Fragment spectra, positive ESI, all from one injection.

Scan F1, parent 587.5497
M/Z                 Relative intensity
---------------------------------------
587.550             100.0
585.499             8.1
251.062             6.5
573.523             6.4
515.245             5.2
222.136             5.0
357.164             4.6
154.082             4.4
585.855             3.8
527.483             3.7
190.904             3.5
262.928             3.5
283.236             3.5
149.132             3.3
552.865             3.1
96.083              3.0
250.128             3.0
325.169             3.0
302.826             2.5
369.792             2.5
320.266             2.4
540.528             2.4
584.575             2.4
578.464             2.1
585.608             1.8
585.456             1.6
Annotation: Composition C36H72N2NaO2+; not identified further. Another ion of the same compound would help confirm this. RT 802 s.

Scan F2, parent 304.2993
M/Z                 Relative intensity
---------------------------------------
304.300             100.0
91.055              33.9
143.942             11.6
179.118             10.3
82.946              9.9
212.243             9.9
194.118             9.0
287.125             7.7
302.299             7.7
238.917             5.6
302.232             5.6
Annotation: [M]+ of C21H38N; a weak lead is Benzododecinium, CCCCCCCCCCCC[N+](C)(C)Cc1ccccc1 or something close to it. RT 805 s.

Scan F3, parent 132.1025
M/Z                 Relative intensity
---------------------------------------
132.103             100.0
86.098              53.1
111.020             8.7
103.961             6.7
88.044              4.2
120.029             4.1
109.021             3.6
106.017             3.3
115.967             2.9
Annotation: Composition C6H14NO2+; not identified further. A better scan would help confirm this. RT 807 s.

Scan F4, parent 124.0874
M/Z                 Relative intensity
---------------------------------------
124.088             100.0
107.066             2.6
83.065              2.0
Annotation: Composition C6H10N3+; not identified further. A better scan would help confirm this. RT 808 s.

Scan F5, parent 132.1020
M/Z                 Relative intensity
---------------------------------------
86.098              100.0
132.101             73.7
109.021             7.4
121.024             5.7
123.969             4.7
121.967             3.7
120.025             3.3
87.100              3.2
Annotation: Composition C6H14NO2+; not identified further. A better scan would help confirm this. RT 809 s.

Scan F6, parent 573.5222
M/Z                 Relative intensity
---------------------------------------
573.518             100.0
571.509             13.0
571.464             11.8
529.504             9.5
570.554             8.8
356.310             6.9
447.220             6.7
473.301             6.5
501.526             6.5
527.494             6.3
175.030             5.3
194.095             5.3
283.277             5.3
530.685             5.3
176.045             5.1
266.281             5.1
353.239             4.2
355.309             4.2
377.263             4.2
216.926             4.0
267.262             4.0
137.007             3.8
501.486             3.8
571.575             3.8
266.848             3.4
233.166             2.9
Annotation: Best ion formula, uncertain: C36H70NaO3+. Another ion of the same compound would help confirm this. RT 811 s.

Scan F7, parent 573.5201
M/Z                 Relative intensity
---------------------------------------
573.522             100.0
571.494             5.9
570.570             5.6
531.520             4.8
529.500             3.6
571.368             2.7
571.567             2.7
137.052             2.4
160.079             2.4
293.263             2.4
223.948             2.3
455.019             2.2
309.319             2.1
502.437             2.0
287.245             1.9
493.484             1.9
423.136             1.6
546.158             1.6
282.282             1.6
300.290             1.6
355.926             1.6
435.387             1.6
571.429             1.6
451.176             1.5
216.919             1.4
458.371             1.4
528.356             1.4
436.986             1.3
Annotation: Best ion formula, uncertain: C36H70NaO3+. Another ion of the same compound would help confirm this. RT 817 s.

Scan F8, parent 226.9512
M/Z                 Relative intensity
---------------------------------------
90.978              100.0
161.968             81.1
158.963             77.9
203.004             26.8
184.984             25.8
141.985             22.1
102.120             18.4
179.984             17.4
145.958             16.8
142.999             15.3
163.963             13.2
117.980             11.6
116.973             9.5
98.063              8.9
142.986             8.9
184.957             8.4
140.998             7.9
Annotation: Likely inorganic or metal-containing ion. RT 821 s.

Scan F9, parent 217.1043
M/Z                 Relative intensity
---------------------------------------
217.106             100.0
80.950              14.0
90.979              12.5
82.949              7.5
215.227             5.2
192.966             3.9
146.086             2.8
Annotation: Likely inorganic or metal-containing ion. A better scan would help confirm this. RT 821 s.

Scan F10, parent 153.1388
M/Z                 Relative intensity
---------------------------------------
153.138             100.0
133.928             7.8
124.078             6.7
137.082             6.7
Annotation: Best ion formula, uncertain: C9H17N2+. A better scan would help confirm this. RT 822 s.

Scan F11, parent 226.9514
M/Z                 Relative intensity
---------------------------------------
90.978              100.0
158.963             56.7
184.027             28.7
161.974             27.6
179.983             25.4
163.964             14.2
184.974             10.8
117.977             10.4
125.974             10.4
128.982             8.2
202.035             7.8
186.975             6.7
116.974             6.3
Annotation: Likely inorganic or metal-containing ion. RT 822 s.

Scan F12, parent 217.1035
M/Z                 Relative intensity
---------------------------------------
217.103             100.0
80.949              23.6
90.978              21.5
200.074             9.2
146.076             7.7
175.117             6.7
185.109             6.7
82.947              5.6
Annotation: Likely inorganic or metal-containing ion. RT 822 s.

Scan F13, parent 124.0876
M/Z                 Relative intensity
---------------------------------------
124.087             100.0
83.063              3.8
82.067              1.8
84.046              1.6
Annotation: Composition C6H10N3+; not identified further. A better scan would help confirm this. RT 824 s.

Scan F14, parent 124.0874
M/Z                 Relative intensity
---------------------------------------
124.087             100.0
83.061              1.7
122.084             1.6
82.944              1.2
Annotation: Composition C6H10N3+; not identified further. A better scan would help confirm this. RT 827 s.

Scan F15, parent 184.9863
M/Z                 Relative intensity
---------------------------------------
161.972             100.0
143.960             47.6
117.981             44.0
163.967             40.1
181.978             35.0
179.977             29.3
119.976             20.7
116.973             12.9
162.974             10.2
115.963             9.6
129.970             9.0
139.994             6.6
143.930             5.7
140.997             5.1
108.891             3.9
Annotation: Likely inorganic or metal-containing ion. RT 828 s.

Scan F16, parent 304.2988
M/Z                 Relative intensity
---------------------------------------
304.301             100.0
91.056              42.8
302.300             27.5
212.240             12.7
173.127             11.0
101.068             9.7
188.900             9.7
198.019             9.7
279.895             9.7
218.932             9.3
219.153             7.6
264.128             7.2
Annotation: Best ion formula, uncertain: C21H38N+. A better scan would help confirm this. RT 828 s.

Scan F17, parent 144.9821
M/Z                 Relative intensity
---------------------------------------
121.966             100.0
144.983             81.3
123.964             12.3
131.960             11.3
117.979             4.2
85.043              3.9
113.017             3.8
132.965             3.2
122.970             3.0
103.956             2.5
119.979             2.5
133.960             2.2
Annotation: Likely inorganic or metal-containing ion. RT 831 s.

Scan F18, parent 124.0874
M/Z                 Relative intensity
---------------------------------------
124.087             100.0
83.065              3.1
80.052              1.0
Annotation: Composition C6H10N3+; not identified further. A better scan would help confirm this. RT 832 s.

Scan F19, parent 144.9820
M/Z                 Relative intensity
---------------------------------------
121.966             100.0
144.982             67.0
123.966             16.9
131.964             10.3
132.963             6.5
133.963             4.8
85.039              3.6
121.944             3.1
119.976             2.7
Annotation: Likely inorganic or metal-containing ion. RT 832 s.

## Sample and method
Mass spectrometer: maXis
Study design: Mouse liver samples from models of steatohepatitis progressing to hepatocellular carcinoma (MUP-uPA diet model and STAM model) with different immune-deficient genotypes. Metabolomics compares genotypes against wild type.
Run type: blank
Study: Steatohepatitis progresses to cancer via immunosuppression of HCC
